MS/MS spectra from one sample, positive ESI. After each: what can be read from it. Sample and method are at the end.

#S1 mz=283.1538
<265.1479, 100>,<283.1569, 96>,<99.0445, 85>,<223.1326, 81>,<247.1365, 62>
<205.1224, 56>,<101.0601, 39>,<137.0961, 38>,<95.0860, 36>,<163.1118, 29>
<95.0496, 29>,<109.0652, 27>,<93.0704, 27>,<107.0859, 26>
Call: Mass differences fit C2H4O2 to 223.1326, C6H10O4 to 137.0961. By mass alone: 109.0652 C7H9O+, 101.0601 C5H9O2+, 99.0445 C5H7O2+, 95.0860 C7H11+, 95.0496 C6H7O+. No confident formula. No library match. Retention 182 s.

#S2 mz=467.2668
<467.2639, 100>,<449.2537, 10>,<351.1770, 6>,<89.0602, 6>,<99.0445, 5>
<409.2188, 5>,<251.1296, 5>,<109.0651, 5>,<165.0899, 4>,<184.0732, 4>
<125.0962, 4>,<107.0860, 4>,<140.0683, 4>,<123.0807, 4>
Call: By mass alone: 109.0651 C7H9O+, 107.0860 C8H11+, 99.0445 C5H7O2+, 89.0602 C4H9O2+. No confident formula. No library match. Retention 183 s.

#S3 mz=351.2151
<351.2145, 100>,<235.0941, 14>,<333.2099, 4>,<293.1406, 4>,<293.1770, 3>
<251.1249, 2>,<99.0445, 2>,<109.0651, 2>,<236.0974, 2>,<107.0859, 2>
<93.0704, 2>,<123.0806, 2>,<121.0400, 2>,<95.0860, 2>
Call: Fragments: 251.1249 C12H20NaO4+, 235.0941 C11H16NaO4+, 99.0445 C5H7O2+. Best ion formula, uncertain: C18H32NaO5+. Retention 183 s.

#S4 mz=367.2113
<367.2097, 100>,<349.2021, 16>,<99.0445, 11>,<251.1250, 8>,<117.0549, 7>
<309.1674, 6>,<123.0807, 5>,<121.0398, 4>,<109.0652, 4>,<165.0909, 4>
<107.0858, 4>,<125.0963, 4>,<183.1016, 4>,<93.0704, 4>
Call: Mass differences fit H2O to 349.2021. Peaks explained: 251.1250 C12H20NaO4+, 117.0549 C5H9O3+, 99.0445 C5H7O2+. Best ion formula, uncertain: C18H32NaO6+. Retention 186 s.

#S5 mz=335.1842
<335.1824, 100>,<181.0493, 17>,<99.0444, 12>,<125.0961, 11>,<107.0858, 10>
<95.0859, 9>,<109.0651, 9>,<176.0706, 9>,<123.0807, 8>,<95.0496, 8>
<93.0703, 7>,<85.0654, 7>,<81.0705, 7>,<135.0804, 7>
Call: Ion C17H28NaO5+, likely [M+Na]+ of C17H28O5; structure open. This scan alone may not settle the call. Retention 186 s.

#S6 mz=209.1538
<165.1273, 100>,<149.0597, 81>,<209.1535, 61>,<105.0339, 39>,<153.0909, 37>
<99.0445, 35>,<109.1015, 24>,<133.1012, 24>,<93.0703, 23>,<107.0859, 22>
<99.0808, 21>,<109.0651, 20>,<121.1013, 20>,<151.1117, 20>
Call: Mass differences fit C4H8 to 153.0909. Peaks explained: 165.1273 C11H17O+, 153.0909 C9H13O2+, 105.0339 C7H5O+. Ion C13H21O2+, likely [M+H]+ of C13H20O2; structure open. Retention 189 s.

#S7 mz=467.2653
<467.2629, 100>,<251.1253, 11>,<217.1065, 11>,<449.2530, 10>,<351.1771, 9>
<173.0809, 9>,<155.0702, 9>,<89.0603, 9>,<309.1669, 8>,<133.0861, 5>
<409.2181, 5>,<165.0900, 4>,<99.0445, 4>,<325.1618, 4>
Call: By mass alone: 99.0445 C5H7O2+, 89.0603 C4H9O2+. No confident formula. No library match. Retention 189 s.

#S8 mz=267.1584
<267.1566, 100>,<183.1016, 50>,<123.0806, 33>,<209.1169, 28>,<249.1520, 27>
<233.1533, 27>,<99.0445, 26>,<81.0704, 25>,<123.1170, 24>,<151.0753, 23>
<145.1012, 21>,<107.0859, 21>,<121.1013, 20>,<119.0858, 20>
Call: Mass differences fit C6H10O4 to 121.1013. Candidate ion formulas, none certain: C15H23O4+ 0.72. Assuming C15H23O4+: fragments: 209.1169 C12H17O3+, 183.1016 C10H15O3+. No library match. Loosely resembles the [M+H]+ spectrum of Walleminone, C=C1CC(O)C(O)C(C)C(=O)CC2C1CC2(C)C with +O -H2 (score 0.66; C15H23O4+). Retention 190 s.

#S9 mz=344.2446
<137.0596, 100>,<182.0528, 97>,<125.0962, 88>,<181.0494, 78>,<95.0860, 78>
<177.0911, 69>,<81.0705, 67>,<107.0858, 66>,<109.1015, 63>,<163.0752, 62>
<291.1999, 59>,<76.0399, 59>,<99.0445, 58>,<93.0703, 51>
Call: Ion C18H34NO5+, likely [M+H]+ of C18H33NO5; structure open. This scan alone may not settle the call. Retention 190 s.

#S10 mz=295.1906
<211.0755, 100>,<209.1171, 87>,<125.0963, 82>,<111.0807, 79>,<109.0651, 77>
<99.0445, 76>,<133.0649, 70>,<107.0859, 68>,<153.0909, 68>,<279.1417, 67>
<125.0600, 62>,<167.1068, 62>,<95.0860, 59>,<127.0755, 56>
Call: Fragments: 209.1171 C12H17O3+, 111.0807 C7H11O+, 109.0651 C7H9O+, 99.0445 C5H7O2+. Ion C17H27O4+, likely [M+H]+ of C17H26O4; structure open. Retention 191 s.

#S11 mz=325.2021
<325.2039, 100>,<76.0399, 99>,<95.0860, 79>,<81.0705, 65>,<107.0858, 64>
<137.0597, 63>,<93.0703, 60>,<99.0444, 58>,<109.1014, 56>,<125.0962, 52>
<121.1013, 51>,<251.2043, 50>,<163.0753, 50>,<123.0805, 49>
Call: By mass alone: 107.0858 C8H11+, 95.0860 C7H11+, 93.0703 C7H9+, 81.0705 C6H9+, 76.0399 C2H6NO2+. No confident formula. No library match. Retention 191 s.

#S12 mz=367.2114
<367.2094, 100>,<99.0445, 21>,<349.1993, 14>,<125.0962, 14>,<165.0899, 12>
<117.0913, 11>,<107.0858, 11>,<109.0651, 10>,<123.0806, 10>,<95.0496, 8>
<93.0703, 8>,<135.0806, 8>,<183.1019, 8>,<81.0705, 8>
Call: By mass alone: 117.0913 C6H13O2+, 109.0651 C7H9O+, 107.0858 C8H11+, 99.0445 C5H7O2+, 95.0496 C6H7O+. No confident formula. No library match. Retention 192 s.

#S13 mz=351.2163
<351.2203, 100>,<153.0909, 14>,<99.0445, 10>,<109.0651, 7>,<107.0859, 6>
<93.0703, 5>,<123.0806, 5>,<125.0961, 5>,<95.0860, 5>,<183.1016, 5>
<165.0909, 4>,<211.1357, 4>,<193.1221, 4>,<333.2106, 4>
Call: Candidate ion formulas, none certain: C20H31O5+ 0.76. Assuming C20H31O5+: fragments: 153.0909 C9H13O2+, 109.0651 C7H9O+, 99.0445 C5H7O2+. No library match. Retention 195 s.

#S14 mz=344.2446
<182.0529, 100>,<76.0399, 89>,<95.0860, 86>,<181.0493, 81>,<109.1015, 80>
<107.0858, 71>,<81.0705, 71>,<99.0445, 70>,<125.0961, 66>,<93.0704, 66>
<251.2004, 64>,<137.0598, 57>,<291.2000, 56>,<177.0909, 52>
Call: Peaks explained: 181.0493 C9H9O4+, 95.0860 C7H11+, 76.0399 C2H6NO2+. Best ion formula, uncertain: C18H34NO5+. Retention 196 s.
Chance of each structure for C18H33NO5 [M+H]+: O=C(O)CNC(=O)CCCCCCCCC(=O)CCCCCCO (in silico) 0.13; other 0.87

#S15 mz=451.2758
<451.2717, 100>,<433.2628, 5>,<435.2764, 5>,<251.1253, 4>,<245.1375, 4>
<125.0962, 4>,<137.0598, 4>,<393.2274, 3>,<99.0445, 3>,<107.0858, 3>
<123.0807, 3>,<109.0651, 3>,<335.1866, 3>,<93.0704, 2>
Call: By mass alone: 109.0651 C7H9O+, 107.0858 C8H11+, 99.0445 C5H7O2+, 93.0704 C7H9+. No confident formula. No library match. Retention 196 s.

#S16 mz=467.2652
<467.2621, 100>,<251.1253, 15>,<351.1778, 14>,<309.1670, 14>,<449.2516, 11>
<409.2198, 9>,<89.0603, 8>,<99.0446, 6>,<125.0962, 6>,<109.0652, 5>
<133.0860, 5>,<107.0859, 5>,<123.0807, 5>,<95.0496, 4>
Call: By mass alone: 109.0652 C7H9O+, 107.0859 C8H11+, 99.0446 C5H7O2+, 95.0496 C6H7O+, 89.0603 C4H9O2+. No confident formula. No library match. Retention 196 s.

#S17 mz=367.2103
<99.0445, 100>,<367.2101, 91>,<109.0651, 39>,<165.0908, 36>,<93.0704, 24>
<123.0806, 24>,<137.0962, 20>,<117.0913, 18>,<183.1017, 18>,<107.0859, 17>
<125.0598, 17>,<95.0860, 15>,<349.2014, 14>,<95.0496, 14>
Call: Mass differences fit H2O to 349.2014. Best ion formula, uncertain: C18H32NaO6+. Another ion of the same compound would help confirm this. Retention 198 s.

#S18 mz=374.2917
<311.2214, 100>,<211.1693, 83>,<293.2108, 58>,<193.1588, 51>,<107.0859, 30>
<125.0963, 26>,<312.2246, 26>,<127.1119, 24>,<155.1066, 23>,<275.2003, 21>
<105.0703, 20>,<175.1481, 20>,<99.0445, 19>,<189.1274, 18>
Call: Best ion formula, uncertain: C20H40NO5+. This scan alone may not settle the call. Retention 199 s.

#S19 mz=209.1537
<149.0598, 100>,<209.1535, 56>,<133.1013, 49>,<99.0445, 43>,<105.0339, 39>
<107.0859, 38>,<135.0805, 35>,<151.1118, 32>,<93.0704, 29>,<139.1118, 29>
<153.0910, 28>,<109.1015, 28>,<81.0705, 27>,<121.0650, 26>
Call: Mass differences fit C4H8 to 153.0910. Fragments: 151.1118 C10H15O+, 133.1013 C10H13+, 107.0859 C8H11+, 105.0339 C7H5O+, 99.0445 C5H7O2+, 93.0704 C7H9+. Ion C13H21O2+, likely [M+H]+ of C13H20O2; structure open. Retention 199 s.
Chance of each structure for C13H20O2 [M+H]+: CC(=O)C=CC12OC1(C)CCCC2(C)C 0.09; CC1=CC(=O)CC(C)(C)C1C=CC(C)O 0.06; other 0.85

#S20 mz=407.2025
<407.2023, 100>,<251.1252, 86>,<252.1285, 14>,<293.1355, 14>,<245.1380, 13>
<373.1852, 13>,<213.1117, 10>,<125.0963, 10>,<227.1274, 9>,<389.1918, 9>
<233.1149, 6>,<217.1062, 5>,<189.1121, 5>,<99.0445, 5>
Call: Mass differences fit H2O to 389.1918. Main product ions: 293.1355 C14H22NaO5+, 251.1252 C12H20NaO4+. Ion C20H32NaO7+, likely [M+Na]+ of C20H32O7; structure open. Retention 200 s.

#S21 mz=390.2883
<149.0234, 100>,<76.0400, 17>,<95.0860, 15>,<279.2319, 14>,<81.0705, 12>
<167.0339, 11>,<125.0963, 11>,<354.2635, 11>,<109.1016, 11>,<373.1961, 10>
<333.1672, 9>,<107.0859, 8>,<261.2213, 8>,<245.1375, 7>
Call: By mass alone: 109.1016 C8H13+, 107.0859 C8H11+, 95.0860 C7H11+, 81.0705 C6H9+, 76.0400 C2H6NO2+. No confident formula. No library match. Retention 200 s.

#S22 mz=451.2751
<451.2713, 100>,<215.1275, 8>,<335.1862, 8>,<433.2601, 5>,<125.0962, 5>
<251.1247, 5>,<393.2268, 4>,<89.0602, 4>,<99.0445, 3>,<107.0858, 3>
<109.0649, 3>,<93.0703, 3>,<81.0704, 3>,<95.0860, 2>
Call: By mass alone: 107.0858 C8H11+, 99.0445 C5H7O2+, 93.0703 C7H9+, 89.0602 C4H9O2+, 81.0704 C6H9+. No confident formula. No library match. Retention 201 s.

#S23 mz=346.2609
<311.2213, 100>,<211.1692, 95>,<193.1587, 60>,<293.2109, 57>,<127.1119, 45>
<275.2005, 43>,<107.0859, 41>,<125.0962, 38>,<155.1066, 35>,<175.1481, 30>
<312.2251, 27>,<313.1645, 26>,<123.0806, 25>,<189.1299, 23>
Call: Fragments: 311.2213 C18H31O4+, 293.2109 C18H29O3+, 211.1692 C13H23O2+, 127.1119 C8H15O+. Ion C18H36NO5+, likely [M+NH4]+ of C18H32O5; structure open. Retention 203 s.

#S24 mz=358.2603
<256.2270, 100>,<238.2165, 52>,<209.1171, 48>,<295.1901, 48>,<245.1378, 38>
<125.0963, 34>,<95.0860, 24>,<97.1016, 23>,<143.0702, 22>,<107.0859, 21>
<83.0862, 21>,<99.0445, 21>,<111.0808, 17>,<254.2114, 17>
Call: Best ion formula, uncertain: C19H36NO5+. This scan alone may not settle the call. Retention 203 s.

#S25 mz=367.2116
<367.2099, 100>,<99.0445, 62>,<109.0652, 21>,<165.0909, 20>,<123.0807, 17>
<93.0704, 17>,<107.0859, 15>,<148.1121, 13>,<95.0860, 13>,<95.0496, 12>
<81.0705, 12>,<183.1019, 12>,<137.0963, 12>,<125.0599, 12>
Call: Fragments: 109.0652 C7H9O+, 99.0445 C5H7O2+. Best ion formula, uncertain: C20H31O6+. Retention 204 s.

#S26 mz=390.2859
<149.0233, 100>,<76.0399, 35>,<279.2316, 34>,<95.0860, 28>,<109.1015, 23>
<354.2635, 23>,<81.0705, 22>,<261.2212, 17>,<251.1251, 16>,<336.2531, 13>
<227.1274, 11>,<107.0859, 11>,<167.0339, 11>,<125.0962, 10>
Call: Ion C20H40NO6+, likely [M+H]+ of C20H39NO6; structure open. This scan alone may not settle the call. Retention 206 s.
Chance of each structure for C20H39NO6 [M+H]+: O=C(O)CNC(=O)CCCCCCCC(O)C(O)CCCCCCCCO (in silico) 0.11; other 0.89

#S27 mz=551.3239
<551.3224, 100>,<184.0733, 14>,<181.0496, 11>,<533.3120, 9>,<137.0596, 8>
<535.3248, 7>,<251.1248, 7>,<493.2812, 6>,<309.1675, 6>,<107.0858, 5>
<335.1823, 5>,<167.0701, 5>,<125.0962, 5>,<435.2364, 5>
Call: By mass alone: 107.0858 C8H11+. No confident formula. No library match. Retention 207 s.

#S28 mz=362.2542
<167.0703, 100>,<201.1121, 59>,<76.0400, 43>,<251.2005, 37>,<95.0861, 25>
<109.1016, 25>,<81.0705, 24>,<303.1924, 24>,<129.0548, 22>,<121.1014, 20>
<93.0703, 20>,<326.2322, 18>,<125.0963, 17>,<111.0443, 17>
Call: Fragment formulas: 251.2005 C16H27O2+, 201.1121 C10H17O4+, 167.0703 C9H11O3+, 109.1016 C8H13+, 95.0861 C7H11+, 76.0400 C2H6NO2+. Ion C18H36NO6+, likely [M+H]+ of C18H35NO6; structure open. Retention 207 s.
Chance of each structure for C18H35NO6 [M+H]+: O=C(O)CNC(=O)CCCCCCCC(O)C(O)CCCCCCO (in silico) 0.19; other 0.81

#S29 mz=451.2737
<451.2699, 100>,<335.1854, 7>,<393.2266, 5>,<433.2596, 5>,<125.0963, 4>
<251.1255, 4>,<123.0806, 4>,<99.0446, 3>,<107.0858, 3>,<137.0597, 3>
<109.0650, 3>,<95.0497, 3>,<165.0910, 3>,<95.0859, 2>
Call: By mass alone: 109.0650 C7H9O+, 107.0858 C8H11+, 99.0446 C5H7O2+, 95.0859 C7H11+, 95.0497 C6H7O+. No confident formula. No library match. Retention 208 s.

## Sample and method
Listed for the study as a whole: Homo sapiens, environmental samples
Mass spectrometer: Orbitrap (Q-Exactive)
Preparation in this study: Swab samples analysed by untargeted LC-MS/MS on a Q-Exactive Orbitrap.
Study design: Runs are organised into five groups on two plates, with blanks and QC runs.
Sample: material: swab
Repository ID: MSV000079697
